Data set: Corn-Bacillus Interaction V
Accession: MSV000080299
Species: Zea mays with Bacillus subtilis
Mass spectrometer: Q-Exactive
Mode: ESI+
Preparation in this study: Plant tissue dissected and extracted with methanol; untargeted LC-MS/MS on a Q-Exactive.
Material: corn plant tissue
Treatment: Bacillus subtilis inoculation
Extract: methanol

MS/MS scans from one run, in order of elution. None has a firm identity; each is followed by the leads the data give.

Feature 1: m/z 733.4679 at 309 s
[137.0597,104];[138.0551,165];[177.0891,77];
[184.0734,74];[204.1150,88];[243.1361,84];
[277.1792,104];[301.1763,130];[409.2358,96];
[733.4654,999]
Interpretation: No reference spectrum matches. No confident formula.

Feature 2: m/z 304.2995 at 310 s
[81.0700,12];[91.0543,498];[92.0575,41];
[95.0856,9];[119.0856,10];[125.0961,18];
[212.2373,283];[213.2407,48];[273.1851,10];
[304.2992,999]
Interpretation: [M]+ of C21H38N; probably Benzododecinium, CCCCCCCCCCCC[N+](C)(C)Cc1ccccc1 or a near isomer. Likely class: Benzene and substituted derivatives.
Assigned peaks: 304.2992 precursor; 212.2373 C14H30N+ (loss of C7H8); 91.0543 C7H7+
Ranked candidates for C21H38N [M]+: Benzododecinium, CCCCCCCCCCCC[N+](C)(C)Cc1ccccc1 80%; other 20%

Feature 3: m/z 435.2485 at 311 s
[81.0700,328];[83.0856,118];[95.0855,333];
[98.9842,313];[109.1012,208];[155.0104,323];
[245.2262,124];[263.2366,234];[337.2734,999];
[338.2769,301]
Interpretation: A weak lead: LPA 18:2, C21H39O7P, [M+H]+.
Assigned peaks: 337.2734 C21H37O3+ (loss of H3PO4); 263.2366 C18H31O+; 245.2262 C18H29+; 155.0104 C3H8O5P+; 109.1012 C8H13+; 98.9842 H4O4P+; 95.0855 C7H11+; 83.0856 C6H11+; 81.0700 C6H9+

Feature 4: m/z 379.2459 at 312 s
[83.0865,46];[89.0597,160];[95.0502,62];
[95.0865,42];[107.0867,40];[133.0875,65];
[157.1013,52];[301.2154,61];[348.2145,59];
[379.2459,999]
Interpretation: Ion C20H36NaO5+, likely [M+Na]+ of C20H36O5; structure open.

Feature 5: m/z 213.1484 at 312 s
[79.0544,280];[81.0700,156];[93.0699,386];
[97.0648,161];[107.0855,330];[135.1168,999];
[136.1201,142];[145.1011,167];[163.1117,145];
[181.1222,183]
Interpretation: Ion C12H21O3+, likely [M+H]+ of C12H20O3; structure open.
Assigned peaks: 181.1222 C11H17O2+ (loss of CH4O); 163.1117 C11H15O+ (loss of CH6O2); 145.1011 C11H13+ (loss of CH8O3); 135.1168 C10H15+ (loss of C2H6O3); 107.0855 C8H11+; 97.0648 C6H9O+; 93.0699 C7H9+; 81.0700 C6H9+; 79.0544 C6H7+

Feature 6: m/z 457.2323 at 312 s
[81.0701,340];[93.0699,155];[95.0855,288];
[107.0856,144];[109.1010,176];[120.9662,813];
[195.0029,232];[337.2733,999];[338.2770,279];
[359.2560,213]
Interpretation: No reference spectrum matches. No confident formula. Precursor loses H3PO4 to 359.2560. Low-mass fragments fit 109.1010 C8H13+, 107.0856 C8H11+, 95.0855 C7H11+, 93.0699 C7H9+, 81.0701 C6H9+.

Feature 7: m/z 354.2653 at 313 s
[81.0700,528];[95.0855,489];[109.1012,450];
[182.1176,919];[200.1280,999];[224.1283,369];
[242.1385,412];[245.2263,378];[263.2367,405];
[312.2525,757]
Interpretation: Tentative composition C20H36NO4+.
Assigned peaks: 312.2525 C18H34NO3+ (loss of C2H2O); 263.2367 C18H31O+ (loss of C2H5NO3); 245.2263 C18H29+; 242.1385 C12H20NO4+; 224.1283 C12H18NO3+; 200.1280 C10H18NO3+; 182.1176 C10H16NO2+; 109.1012 C8H13+; 95.0855 C7H11+; 81.0700 C6H9+

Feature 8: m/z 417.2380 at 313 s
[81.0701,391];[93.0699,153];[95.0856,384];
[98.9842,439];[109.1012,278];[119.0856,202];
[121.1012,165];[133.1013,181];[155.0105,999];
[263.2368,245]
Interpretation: Tentative composition C21H38O6P+.
Assigned peaks: 263.2368 C18H31O+; 155.0105 C3H8O5P+; 133.1013 C10H13+; 121.1012 C9H13+; 119.0856 C9H11+; 109.1012 C8H13+; 98.9842 H4O4P+; 95.0856 C7H11+; 93.0699 C7H9+; 81.0701 C6H9+
Ranked candidates for C21H37O6P [M+H]+: CPA(18:2(9Z,12Z)/0:0), CCCCCC=CCC=CCCCCCCCC(=O)OCC1COP(=O)(O)O1 43%; other 57%
